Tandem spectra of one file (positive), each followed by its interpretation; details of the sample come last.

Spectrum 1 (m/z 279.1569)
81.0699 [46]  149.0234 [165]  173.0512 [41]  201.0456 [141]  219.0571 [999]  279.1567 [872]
Tentative composition C14H24NaO4+. Another ion of the same compound would help confirm this. Retention time: 287 s.

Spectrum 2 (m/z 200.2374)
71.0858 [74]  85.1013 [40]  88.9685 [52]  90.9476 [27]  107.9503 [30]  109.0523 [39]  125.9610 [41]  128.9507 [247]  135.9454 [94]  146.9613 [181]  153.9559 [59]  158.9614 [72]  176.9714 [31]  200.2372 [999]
Tentative composition C13H30N+. This spectrum alone may not be enough to confirm it. Retention time: 290 s.

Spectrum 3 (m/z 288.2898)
70.0652 [74][C4H8N+]  71.0858 [56][C5H11+]  73.0286 [33][C3H5O2+]  88.0757 [213][C4H10NO+]  90.9767 [112]  106.0863 [290][C4H12NO2+ (loss of C13H26)]  113.0599 [64]  114.0630 [73]  116.0706 [69]  237.9083 [53]  247.1301 [58]  265.9032 [37]  280.2905 [27]  288.2893 [999][C17H38NO2+ (precursor)]
Ion formula C17H38NO2+; adduct and structure open. Estimated probability 0.95. Retention time: 293 s.
Structure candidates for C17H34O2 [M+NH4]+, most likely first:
- Methyl hexadecanoate, CCCCCCCCCCCCCCCC(=O)OC 0.30
- FA 17:0, CCCCCCCCCCCCCCCCC(=O)O 0.27
- not listed 0.43

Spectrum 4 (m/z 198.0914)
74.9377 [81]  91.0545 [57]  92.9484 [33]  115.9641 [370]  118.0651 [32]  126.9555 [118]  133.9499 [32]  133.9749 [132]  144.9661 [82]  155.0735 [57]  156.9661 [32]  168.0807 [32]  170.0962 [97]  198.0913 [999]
Tentative composition C13H12NO+. This spectrum alone may not be enough to confirm it. Retention time: 298 s.

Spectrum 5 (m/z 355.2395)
98.0601 [536][C5H8NO+]  112.0757 [247][C6H10NO+]  119.0858 [140][C9H11+]  124.0757 [999][C7H10NO+]  129.0700 [129][C10H9+]  131.0853 [178][C10H11+]  133.1008 [144][C10H13+]  145.1012 [229][C11H13+]  157.1009 [226][C12H13+ (loss of C10H18N2O2)]  159.1168 [773][C12H15+ (loss of C10H16N2O2)]  185.1325 [786][C14H17+ (loss of C8H14N2O2)]  209.1291 [245][C11H17N2O2+ (loss of C11H14)]  213.1635 [129][C16H21+ (loss of C6H10N2O2)]  270.1860 [138][C18H24NO+ (loss of C4H7NO)]
Tentative composition C22H31N2O2+. A better scan would help confirm this. Estimated probability 0.73. Retention time: 299 s.

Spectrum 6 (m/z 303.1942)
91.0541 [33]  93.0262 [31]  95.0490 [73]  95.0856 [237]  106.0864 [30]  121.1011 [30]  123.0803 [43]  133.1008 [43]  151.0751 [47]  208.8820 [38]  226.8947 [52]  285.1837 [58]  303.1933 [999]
Mass differences fit H2O to 285.1837. By mass alone: 133.1008 C10H13+, 123.0803 C8H11O+, 95.0856 C7H11+, 95.0490 C6H7O+, 91.0541 C7H7+. Retention time: 300 s.

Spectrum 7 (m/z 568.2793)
79.0545 [344][C6H7+]  81.0701 [432][C6H9+]  93.0700 [542][C7H9+]  95.0856 [357][C7H11+]  107.0856 [339][C8H11+]  109.1012 [269][C8H13+]  121.1012 [458]  131.0856 [287][C10H11+]  135.1168 [628][C10H15+]  149.1326 [382][C11H17+]  159.1169 [276][C12H15+]  215.1797 [850][C16H23+]  233.1902 [999][C16H25O+]  325.2379 [281][C19H33O4+]
Tentatively the lipid SQMG 16:3 (C25H42O11S, [M+NH4]+). Estimated probability 0.73. Retention time: 301 s.

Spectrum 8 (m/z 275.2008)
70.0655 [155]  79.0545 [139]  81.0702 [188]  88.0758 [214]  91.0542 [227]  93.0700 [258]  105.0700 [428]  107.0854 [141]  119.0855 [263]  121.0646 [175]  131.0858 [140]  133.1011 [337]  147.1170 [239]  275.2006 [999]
By mass alone: 147.1170 C11H15+, 133.1011 C10H13+, 131.0858 C10H11+, 121.0646 C8H9O+, 119.0855 C9H11+, 107.0854 C8H11+, 105.0700 C8H9+, 93.0700 C7H9+, 91.0542 C7H7+, 81.0702 C6H9+, 79.0545 C6H7+, 70.0655 C4H8N+. Possible markers: 91.0542 (benzyl or tropylium), 70.0655 (proline immonium). Retention time: 304 s.

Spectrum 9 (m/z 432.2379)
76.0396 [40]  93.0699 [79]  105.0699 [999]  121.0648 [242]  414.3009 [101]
Candidate ion formulas, none certain: C24H34NO6+, score 0.48. By mass alone: 121.0648 C8H9O+, 105.0699 C8H9+, 93.0699 C7H9+. Retention time: 304 s.

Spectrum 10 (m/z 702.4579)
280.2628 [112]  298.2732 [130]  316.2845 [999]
Candidate ion formulas, none certain: C40H64NO9+, score 0.83. The first would be C40H63NO9 as [M+H]+. Assuming C40H64NO9+: fragment formulas: 316.2845 C18H38NO3+, 298.2732 C18H36NO2+, 280.2628 C18H34NO+. Retention time: 307 s.

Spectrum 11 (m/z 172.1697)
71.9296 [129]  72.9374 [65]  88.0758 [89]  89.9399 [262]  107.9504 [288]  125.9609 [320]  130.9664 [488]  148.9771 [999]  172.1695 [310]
Tentative composition C10H22NO+. Some main peaks are unassigned, so the spectrum may be mixed. Retention time: 309 s.

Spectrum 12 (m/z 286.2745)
81.0701 [100][C6H9+]  83.0856 [78][C6H11+]  85.1163 [59]  95.0858 [128][C7H11+ (loss of C10H25NO2)]  97.1013 [66][C7H13+ (loss of C10H23NO2)]  156.8752 [61]  209.2626 [73]  238.2538 [134][C16H32N+ (loss of CH4O2)]  250.2526 [105][C17H32N+ (loss of 2 H2O)]  268.2635 [999][C17H34NO+ (loss of H2O)]
C17H36NO2+; most likely C17H35NO2 as [M+H]+. No structure assigned. Class: Organooxygen compounds. Estimated probability 0.98. Retention time: 312 s.

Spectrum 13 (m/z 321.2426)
79.0545 [330][C6H7+]  81.0700 [473][C6H9+]  83.0856 [227][C6H11+]  91.0543 [242][C7H7+]  93.0700 [364][C7H9+]  97.0647 [259][C6H9O+]  97.1012 [237][C7H13+]  105.0699 [367][C8H9+]  107.0855 [500][C8H11+]  119.0859 [269][C9H11+]  133.1011 [247][C10H13+ (loss of C10H20O3)]  149.0958 [309][C10H13O+ (loss of C10H20O2)]  275.2010 [999][C18H27O2+ (loss of C2H6O)]  321.2442 [270][C20H33O3+ (precursor)]
Tentatively the lipid FA 18:4;O ethyl ester (C20H32O3, [M+H]+). Estimated probability 0.61. Retention time: 313 s.

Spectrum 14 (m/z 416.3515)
76.0395 [48][C2H6NO2+]  81.0701 [48][C6H9+]  93.0699 [43][C7H9+]  105.0696 [60][C8H9+]  107.0856 [52][C8H11+]  121.1013 [48]  147.1162 [67][C11H15+]  159.1171 [44][C12H15+]  161.1327 [205][C12H17+]  255.2108 [107][C19H27+ (loss of C8H19NO2)]  273.2216 [102][C19H29O+ (loss of C8H17NO)]  341.2757 [43]  398.3419 [130][C27H44NO+ (loss of H2O)]  416.3524 [999][C27H46NO2+ (precursor)]
[M+H]+ of C27H45NO2; probably Tomatidine, CC1CCC2(NC1)OC1CC3C4CCC5CC(O)CCC5(C)C4CCC3(C)C1C2C or a near isomer. Class: Steroids and steroid derivatives. Estimated probability 0.89. Retention time: 314 s.
Structure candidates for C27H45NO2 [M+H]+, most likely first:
- Tomatidine, CC1CCC2(NC1)OC1CC3C4CCC5CC(O)CCC5(C)C4CCC3(C)C1C2C 0.39
- not listed 0.61

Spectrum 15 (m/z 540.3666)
86.0967 [317][C5H12N+]  104.1070 [850][C5H14NO+]  124.9999 [139][C2H6O4P+]  184.0733 [999][C5H15NO4P+]  522.3569 [87][C26H53NO7P+ (loss of H2O)]  540.3649 [306][C26H55NO8P+ (precursor)]
C26H55NO8P+; most likely C26H54NO8P as [M+H]+. No structure assigned. Class: Glycerophospholipids. Estimated probability 0.94. Retention time: 315 s.

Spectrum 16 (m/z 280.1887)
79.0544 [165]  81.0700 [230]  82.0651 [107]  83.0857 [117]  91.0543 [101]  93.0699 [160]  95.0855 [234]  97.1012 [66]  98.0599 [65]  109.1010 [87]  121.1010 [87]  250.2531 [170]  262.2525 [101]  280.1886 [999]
By mass alone: 109.1010 C8H13+, 98.0599 C5H8NO+, 97.1012 C7H13+, 95.0855 C7H11+, 83.0857 C6H11+, 82.0651 C5H8N+, 81.0700 C6H9+, 79.0544 C6H7+. Retention time: 320 s.

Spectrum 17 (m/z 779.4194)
73.0291 [67][C3H5O2+]  79.0546 [100][C6H7+]  81.0339 [73][C5H5O+]  81.0697 [70][C6H9+]  85.0284 [70][C4H5O2+]  93.0700 [111][C7H9+]  205.0835 [71][C10H14NaO3+]  240.0630 [68][C11H12O6+•]  243.0847 [80][C9H16NaO6+]  280.8907 [83]  469.2037 [173][C21H34NaO10+]  541.1970 [73]  551.2839 [174]  779.4211 [999][C39H64NaO14+ (precursor)]
Tentative composition C39H64NaO14+. Estimated probability 0.62. Retention time: 323 s.

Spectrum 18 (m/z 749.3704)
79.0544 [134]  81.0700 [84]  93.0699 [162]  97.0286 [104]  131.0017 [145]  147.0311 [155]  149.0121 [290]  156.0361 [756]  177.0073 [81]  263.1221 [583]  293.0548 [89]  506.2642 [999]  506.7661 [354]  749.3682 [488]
By mass alone: 97.0286 C5H5O2+, 93.0699 C7H9+, 81.0700 C6H9+, 79.0544 C6H7+. Retention time: 325 s.

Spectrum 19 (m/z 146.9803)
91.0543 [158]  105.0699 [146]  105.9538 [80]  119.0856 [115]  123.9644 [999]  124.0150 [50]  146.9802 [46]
No annotation. Retention time: 325 s.

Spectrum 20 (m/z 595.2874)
79.0545 [121][C6H7+]  81.0701 [245][C6H9+]  91.0541 [64][C7H7+]  93.0700 [156][C7H9+]  95.0855 [203][C7H11+]  98.9843 [129][H4O4P+]  105.0700 [52][C8H9+]  107.0855 [79][C8H11+]  109.0286 [70][C6H5O2+]  109.1012 [95][C8H13+]  121.1012 [79]  135.1170 [51][C10H15+]  261.0370 [57][C6H14O9P+]  335.2581 [999][C21H35O3+]
Tentatively the lipid LPI 18:3 (C27H47O12P, [M+H]+). Estimated probability 0.55. Retention time: 325 s.

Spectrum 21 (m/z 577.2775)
79.0544 [239][C6H7+]  81.0701 [349][C6H9+]  93.0699 [364][C7H9+]  95.0855 [334][C7H11+]  98.9842 [647][H4O4P+]  107.0854 [256][C8H11+]  109.1012 [198][C8H13+]  121.1014 [235]  135.1169 [201][C10H15+]  155.0104 [999][C3H8O5P+]  243.2104 [223][C18H27+]  261.2216 [490][C18H29O+]  335.2581 [621][C21H35O3+]  509.2716 [332]
Tentative composition C27H46O11P+. Estimated probability 0.78. Retention time: 326 s.

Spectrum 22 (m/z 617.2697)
79.0545 [87][C6H7+]  81.0701 [123][C6H9+]  91.0544 [42][C7H7+]  93.0700 [99][C7H9+]  95.0855 [126][C7H11+]  107.0858 [46][C8H11+]  109.1010 [41][C8H13+]  203.0517 [68][C6H12NaO6+]  283.0189 [999][C6H13NaO9P+]  335.2579 [228][C21H35O3+]  617.2715 [88][C27H47NaO12P+ (precursor)]
Tentatively the lipid LPI 18:3 (C27H47O12P, [M+Na]+). Estimated probability 0.65. Retention time: 326 s.

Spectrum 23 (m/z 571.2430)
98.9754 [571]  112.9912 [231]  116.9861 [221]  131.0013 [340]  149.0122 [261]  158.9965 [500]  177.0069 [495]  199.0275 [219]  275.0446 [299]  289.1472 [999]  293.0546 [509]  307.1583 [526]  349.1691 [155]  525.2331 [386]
No confident match or formula. Retention time: 328 s.

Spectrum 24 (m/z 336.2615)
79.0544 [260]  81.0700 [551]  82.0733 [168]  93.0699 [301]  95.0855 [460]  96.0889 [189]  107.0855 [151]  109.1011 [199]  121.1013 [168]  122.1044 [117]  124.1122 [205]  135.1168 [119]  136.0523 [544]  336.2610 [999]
Tentatively the lipid MG 18:3 (C21H36O4, [M+H-H2O]+). What was isolated is the M+1 isotope of that ion. Estimated probability 0.62. Retention time: 328 s.

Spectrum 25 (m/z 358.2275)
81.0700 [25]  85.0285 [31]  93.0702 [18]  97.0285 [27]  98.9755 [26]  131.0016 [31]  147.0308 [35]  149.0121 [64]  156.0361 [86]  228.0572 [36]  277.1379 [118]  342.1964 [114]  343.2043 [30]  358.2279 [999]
By mass alone: 97.0285 C5H5O2+, 93.0702 C7H9+, 85.0285 C4H5O2+, 81.0700 C6H9+. Retention time: 333 s.

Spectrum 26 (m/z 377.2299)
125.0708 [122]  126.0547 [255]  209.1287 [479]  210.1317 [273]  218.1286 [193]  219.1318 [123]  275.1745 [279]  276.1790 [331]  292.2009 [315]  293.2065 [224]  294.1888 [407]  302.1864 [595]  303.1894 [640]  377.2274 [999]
By mass alone: 126.0547 C6H8NO2+, 125.0708 C6H9N2O+. Retention time: 336 s.

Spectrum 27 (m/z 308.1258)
79.0544 [71][C6H7+]  81.0701 [151][C6H9+]  91.0541 [69][C7H7+ benzyl/tropylium]  93.0700 [120][C7H9+]  95.0855 [130][C7H11+]  105.0698 [61][C8H9+]  107.0855 [89][C8H11+]  109.1009 [61][C8H13+ (loss of C9H6NNaO3)]  121.1012 [56]  133.1011 [74][C10H13+ (loss of C7H6NNaO3)]  149.1329 [45][C11H17+ (loss of C6H2NNaO3)]  215.1798 [94]  220.9056 [115]  308.1257 [999][C17H19NNaO3+ (precursor)]
[M+Na]+ of C17H19NO3, probably Piperine, O=C(C=CC=Cc1ccc2c(c1)OCO2)N1CCCCC1. Class: Benzodioxoles. Another ion of the same compound would help confirm this. Estimated probability 0.87. Retention time: 337 s.

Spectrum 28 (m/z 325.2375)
79.0545 [550][C6H7+]  81.0700 [800][C6H9+]  93.0699 [831][C7H9+]  95.0856 [589][C7H11+]  107.0855 [584][C8H11+]  109.1012 [400][C8H13+]  121.1011 [711]  131.0854 [359][C10H11+ (loss of C9H22O4)]  133.1011 [334][C10H13+ (loss of C9H20O4)]  135.1167 [802][C10H15+ (loss of C9H18O4)]  149.1327 [454][C11H17+ (loss of C8H16O4)]  159.1170 [322][C12H15+ (loss of C7H18O4)]  215.1797 [895][C16H23+ (loss of C3H10O4)]  233.1900 [999][C16H25O+ (loss of C3H8O3)]
Probably MG 16:3, C19H32O4, as [M+H]+. Estimated probability 0.88. Retention time: 337 s.

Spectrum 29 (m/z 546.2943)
71.0858 [123][C5H11+]  81.0700 [117][C6H9+]  85.1013 [109][C6H13+]  95.0857 [208][C7H11+]  109.1014 [92][C8H13+]  123.1170 [57][C9H15+]  211.2062 [228][C14H27O+]  229.2171 [46][C14H29O2+]  285.2427 [999][C17H33O3+]  303.2524 [91][C17H35O4+]
Tentatively the lipid SQMG 14:0 (C23H44O11S, [M+NH4]+). Estimated probability 0.66. Retention time: 343 s.

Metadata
The study covers: Homo sapiens, Solanum lycopersicum
MS platform: Q Exactive
Group: mixture percent fecal 1_fecal 2_tomato_serum: 0_0_75_25
Material: mixture of extracts
Extract: 70/30 methanol/water, SPE
Method: C18-polar chromatography, positive mode, Q Exactive
Dataset: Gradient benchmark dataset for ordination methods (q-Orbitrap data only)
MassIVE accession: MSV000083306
